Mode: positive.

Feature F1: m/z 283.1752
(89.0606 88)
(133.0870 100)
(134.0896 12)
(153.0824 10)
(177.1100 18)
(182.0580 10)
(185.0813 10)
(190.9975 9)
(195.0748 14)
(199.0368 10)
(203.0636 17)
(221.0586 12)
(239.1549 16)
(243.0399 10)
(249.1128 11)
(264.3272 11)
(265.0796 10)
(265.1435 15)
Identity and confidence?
Best ion formula, uncertain: C12H27O7+. tR 103 s.

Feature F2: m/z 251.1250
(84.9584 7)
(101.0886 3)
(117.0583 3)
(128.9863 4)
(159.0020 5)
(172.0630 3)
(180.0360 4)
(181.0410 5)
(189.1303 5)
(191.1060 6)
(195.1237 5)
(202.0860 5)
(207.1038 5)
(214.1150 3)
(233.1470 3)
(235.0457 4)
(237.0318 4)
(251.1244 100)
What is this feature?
Best ion formula, uncertain: C12H20NaO4+. This scan alone may not settle the call. tR 104 s.

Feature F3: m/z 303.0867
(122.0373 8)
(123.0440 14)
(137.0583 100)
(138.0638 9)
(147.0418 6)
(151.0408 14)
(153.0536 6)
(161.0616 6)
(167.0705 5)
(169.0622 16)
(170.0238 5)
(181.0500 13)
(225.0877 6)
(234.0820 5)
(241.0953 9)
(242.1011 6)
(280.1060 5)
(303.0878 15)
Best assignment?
Best ion formula, uncertain: C16H15O6+. tR 106 s.

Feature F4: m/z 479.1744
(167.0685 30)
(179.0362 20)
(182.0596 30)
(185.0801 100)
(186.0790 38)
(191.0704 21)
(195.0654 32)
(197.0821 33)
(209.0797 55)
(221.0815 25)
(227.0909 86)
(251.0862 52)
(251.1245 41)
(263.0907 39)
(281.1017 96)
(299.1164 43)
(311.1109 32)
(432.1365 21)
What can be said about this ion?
[M+H]+ of C20H30O13; probably Kelampayoside A, COc1cc(OC2OC(COC3OCC(O)(CO)C3O)C(O)C(O)C2O)cc(OC)c1OC or a near isomer. tR 111 s.

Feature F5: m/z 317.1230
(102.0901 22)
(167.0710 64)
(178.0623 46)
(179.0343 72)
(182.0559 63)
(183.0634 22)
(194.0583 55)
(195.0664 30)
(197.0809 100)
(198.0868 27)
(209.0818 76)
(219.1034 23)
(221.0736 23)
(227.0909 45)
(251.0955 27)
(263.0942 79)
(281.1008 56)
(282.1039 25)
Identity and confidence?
Composition C14H21O8+; not identified further. This scan alone may not settle the call. tR 112 s.

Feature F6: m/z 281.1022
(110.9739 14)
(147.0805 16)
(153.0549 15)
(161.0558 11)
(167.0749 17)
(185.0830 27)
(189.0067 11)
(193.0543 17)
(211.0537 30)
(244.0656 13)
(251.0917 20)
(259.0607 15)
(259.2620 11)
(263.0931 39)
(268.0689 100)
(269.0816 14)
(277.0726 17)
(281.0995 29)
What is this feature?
Best ion formula, uncertain: C14H17O6+. This scan alone may not settle the call. Much of the strong signal is not assigned to this ion. tR 114 s.

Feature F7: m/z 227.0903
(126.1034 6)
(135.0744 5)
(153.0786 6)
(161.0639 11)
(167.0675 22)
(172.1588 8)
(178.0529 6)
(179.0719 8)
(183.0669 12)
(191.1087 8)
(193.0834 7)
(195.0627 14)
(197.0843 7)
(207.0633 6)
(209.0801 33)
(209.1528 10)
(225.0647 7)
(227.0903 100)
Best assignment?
Composition C11H15O5+; not identified further. This scan alone may not settle the call. tR 116 s.

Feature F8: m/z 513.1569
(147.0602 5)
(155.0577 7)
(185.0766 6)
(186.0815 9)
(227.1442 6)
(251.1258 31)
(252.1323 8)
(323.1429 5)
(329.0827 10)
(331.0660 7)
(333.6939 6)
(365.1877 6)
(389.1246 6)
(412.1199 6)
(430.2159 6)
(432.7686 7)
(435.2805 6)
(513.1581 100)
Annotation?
Composition C21H30NaO13+; not identified further. This scan alone may not settle the call. tR 119 s.

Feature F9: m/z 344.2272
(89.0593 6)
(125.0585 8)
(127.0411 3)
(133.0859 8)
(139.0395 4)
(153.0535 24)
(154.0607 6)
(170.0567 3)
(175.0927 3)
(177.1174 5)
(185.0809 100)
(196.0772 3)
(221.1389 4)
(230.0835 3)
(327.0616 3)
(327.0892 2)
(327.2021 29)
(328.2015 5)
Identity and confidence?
[M+NH4]+ of C14H30O8, probably heptaethylene glycol, OCCOCCOCCOCCOCCOCCOCCO. Likely class: Organooxygen compounds. tR 120 s.
Peak formulas, by exact mass: 89.0593 C4H9O2+ (piece *CCOCCO); 125.0585 C7H9O2+; 133.0859 C6H13O3+ (piece *CCOCCOCCO); 153.0535 C8H9O3+ (C6H25NO5 lost); 185.0809 C9H13O4+ (C5H21NO4 lost); 327.2021 C14H31O8+ (NH3 lost)
Structure candidates for C14H30O8 [M+NH4]+, most likely first: heptaethylene glycol, OCCOCCOCCOCCOCCOCCOCCO (87%); other (13%)

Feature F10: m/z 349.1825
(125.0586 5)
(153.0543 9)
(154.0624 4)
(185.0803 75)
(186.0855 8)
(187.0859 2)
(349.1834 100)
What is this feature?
[M+Na]+ of C14H30O8; probably heptaethylene glycol, OCCOCCOCCOCCOCCOCCOCCO or a near isomer. This ion alone may not settle the call. tR 121 s.
Peak formulas, by exact mass: 125.0586 C7H9O2+; 153.0543 C8H9O3+ (C6H21NaO5 lost); 185.0803 C9H13O4+ (C5H17NaO4 lost); 349.1834 C14H30NaO8+ (precursor)

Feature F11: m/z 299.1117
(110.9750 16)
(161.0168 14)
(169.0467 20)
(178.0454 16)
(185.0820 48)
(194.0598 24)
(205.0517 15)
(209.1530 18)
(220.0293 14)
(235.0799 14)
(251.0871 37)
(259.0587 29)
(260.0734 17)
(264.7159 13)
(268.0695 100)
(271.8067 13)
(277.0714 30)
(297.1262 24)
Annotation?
Best ion formula, uncertain: C14H19O7+. This ion alone may not settle the call. Much of the strong signal is not assigned to this ion. tR 121 s.

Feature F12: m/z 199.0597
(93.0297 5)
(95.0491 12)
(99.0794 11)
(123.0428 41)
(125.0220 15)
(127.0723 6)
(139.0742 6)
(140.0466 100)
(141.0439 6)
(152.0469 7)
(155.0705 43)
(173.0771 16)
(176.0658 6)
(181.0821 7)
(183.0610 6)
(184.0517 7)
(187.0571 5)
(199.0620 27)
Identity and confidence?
Tentatively Syringic acid, COc1cc(C(=O)O)cc(OC)c1O (C9H10O5, [M+H]+). Likely class: Benzene and substituted derivatives. This scan alone may not settle the call. tR 122 s.
Peak formulas, by exact mass: 95.0491 C6H7O+ (C3H4O4 lost); 99.0794 C6H11O+ (C3O4 lost); 140.0466 C7H8O3+•; 155.0705 C8H11O3+ (CO2 lost); 199.0620 C9H11O5+ (precursor)
Structure candidates for C9H10O5 [M+H]+, most likely first: Syringic acid, COc1cc(C(=O)O)cc(OC)c1O (54%); 3-Hydroxy-4,5-dimethoxybenzoic acid, COc1cc(C(=O)O)cc(O)c1OC (21%); other (25%)

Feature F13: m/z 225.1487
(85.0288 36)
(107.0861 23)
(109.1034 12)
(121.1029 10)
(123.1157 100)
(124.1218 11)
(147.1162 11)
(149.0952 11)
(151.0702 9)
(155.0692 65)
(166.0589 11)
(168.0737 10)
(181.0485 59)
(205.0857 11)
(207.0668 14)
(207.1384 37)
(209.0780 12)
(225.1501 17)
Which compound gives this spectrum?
Composition C13H21O3+; not identified further. This scan alone may not settle the call. tR 126 s.
Peak formulas, by exact mass: 85.0288 C4H5O2+ (C9H16O lost); 107.0861 C8H11+ (C5H10O3 lost); 123.1157 C9H15+ (C4H6O3 lost); 147.1162 C11H15+ (C2H6O3 lost); 149.0952 C10H13O+ (C3H8O2 lost); 155.0692 C8H11O3+ (C5H10 lost); 207.1384 C13H19O2+ (H2O lost); 225.1501 C13H21O3+ (precursor)
Structure candidates for C13H20O3 [M+H]+, most likely first: CC12CCC(O)C(C)(C)C13C=CC(C2)OO3 (13%); CC(=O)C=CC12OC1(C)CC(O)CC2(C)C (6%); CC12CCC3(OO1)C(C)(C)CC=CC3(C)O2 (4%); other (77%)

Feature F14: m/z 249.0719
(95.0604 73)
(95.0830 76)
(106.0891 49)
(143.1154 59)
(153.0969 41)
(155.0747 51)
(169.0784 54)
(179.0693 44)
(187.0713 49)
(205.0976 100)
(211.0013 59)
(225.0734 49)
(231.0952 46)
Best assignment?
Best ion formula, uncertain: C11H14NaO5+. This ion alone may not settle the call. tR 127 s.

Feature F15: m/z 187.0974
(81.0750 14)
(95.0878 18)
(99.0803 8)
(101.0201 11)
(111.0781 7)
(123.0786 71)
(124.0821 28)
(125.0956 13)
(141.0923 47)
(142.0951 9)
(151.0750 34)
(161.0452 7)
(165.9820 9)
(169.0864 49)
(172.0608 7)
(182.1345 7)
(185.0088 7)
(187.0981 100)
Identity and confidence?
Precursor loses H2O to 169.0864, 2 H2O to 151.0750, CH2O2 to 141.0923. By mass alone: 169.0864 C9H13O3+, 99.0803 C6H11O+. tR 128 s.

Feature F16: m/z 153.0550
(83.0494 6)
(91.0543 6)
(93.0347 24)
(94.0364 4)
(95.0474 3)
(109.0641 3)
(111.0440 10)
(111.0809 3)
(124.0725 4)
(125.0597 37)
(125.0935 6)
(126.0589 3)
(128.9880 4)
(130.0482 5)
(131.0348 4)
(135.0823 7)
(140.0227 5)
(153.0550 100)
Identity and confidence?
Ion C8H9O3+, likely [M+H]+ of C8H8O3; structure open. This scan alone may not settle the call. tR 130 s.
Peak formulas, by exact mass: 83.0494 C5H7O+ (C3H2O2 lost); 91.0543 C7H7+ (CH2O3 lost); 109.0641 C7H9O+ (CO2 lost); 111.0440 C6H7O2+ (C2H2O lost); 125.0597 C7H9O2+ (CO lost); 153.0550 C8H9O3+ (precursor)
Structure candidates for C8H8O3 [M+H]+, most likely first: Vanillin, COc1cc(C=O)ccc1O (20%); methyl 4-oxobicyclo[3.1.0]hex-2-ene-1-carboxylate, COC(=O)C12C=CC(=O)C1C2 (5%); 3,5-dimethylcyclohex-5-ene-1,2,4-trione, CC1=CC(=O)C(=O)C(C)C1=O (4%); other (71%)

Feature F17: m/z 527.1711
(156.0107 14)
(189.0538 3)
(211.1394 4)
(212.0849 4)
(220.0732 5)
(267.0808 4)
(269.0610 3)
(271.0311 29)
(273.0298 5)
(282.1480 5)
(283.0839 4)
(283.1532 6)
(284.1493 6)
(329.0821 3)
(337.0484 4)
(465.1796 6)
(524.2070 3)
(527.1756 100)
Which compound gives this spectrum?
Best ion formula, uncertain: C22H32NaO13+. This scan alone may not settle the call. tR 132 s.

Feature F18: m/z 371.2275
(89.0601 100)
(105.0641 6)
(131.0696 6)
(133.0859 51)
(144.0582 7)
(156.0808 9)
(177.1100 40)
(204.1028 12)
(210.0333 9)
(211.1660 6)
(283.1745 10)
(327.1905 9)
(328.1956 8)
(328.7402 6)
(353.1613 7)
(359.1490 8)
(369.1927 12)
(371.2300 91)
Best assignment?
By mass alone: 156.0808 C11H10N+, 133.0859 C6H13O3+, 89.0601 C4H9O2+. Commonly read as 133.0859 (polyethylene glycol unit), 89.0601 (polyethylene glycol unit), though other structures fit. tR 134 s.

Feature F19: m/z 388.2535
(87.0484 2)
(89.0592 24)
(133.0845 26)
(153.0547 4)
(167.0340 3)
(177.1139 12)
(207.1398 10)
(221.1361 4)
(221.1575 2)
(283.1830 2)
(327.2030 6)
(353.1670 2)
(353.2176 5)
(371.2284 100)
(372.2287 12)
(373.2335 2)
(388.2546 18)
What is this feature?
[M+NH4]+ of C16H34O9, probably Octaethylene glycol, OCCOCCOCCOCCOCCOCCOCCOCCO. This scan alone may not settle the call. tR 135 s.
Peak formulas, by exact mass: 89.0592 C4H9O2+ (piece *CCOCCO); 177.1139 C11H15NO+•; 353.2176 C16H33O8+ (H2O + NH3 lost); 371.2284 C16H35O9+ (NH3 lost); 388.2546 C16H38NO9+ (precursor)
Structure candidates for C16H34O9 [M+NH4]+, most likely first: Octaethylene glycol, OCCOCCOCCOCCOCCOCCOCCOCCO (78%); other (22%)

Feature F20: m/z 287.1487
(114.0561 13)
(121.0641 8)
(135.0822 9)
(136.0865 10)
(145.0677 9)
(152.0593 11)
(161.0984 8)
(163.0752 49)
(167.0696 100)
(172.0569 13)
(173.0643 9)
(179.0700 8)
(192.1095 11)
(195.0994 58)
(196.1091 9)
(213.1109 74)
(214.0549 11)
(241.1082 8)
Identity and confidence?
Best ion formula, uncertain: C14H23O6+. tR 137 s.
Peak formulas, by exact mass: 121.0641 C8H9O+ (C6H14O5 lost); 167.0696 C9H11O3+ (C5H12O3 lost); 213.1109 C11H17O4+ (C3H6O2 lost)
Structure candidates for C14H22O6 [M+H]+, most likely first: diethyl 1,4-dioxaspiro[4.5]decane-2,3-dicarboxylate, CCOC(=O)C1OC2(CCCCC2)OC1C(=O)OCC (15%); CCOC(=O)C1C(=O)CC(C)(O)C(C(=O)OCC)C1C (5%); COc1cc(CCCO)cc(OC)c1OC(CO)CO (4%); other (76%)

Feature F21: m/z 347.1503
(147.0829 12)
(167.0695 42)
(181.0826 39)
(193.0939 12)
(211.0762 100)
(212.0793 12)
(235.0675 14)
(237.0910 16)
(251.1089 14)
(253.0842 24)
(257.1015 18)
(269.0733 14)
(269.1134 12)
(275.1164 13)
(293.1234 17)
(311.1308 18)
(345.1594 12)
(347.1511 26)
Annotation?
Best ion formula, uncertain: C19H23O6+. This scan alone may not settle the call. tR 137 s.

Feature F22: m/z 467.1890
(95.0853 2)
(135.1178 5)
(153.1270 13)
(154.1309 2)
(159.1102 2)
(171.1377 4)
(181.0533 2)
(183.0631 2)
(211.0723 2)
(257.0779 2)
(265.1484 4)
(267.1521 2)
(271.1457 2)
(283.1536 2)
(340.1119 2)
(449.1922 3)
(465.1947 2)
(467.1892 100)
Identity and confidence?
Best ion formula, uncertain: C21H32NaO10+. This scan alone may not settle the call. tR 139 s.

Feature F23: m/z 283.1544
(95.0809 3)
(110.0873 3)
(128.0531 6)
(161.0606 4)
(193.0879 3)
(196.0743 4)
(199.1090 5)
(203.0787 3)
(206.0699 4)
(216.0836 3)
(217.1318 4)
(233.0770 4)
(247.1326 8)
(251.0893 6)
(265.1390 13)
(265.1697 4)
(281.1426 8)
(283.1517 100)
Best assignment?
Precursor loses 2 H2O to 247.1326. tR 139 s.

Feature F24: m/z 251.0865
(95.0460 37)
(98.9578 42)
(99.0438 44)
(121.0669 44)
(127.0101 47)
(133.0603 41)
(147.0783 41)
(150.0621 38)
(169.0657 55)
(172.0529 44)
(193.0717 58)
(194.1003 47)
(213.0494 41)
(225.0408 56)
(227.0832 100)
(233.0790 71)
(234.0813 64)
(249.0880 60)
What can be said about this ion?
By mass alone: 99.0438 C5H7O2+. tR 139 s.

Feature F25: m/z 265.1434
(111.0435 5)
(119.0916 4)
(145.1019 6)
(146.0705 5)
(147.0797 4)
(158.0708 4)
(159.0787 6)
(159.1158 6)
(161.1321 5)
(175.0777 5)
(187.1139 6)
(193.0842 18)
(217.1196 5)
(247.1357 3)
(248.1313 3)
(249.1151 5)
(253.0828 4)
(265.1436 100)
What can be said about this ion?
Composition C15H21O4+; not identified further. This scan alone may not settle the call. tR 141 s.
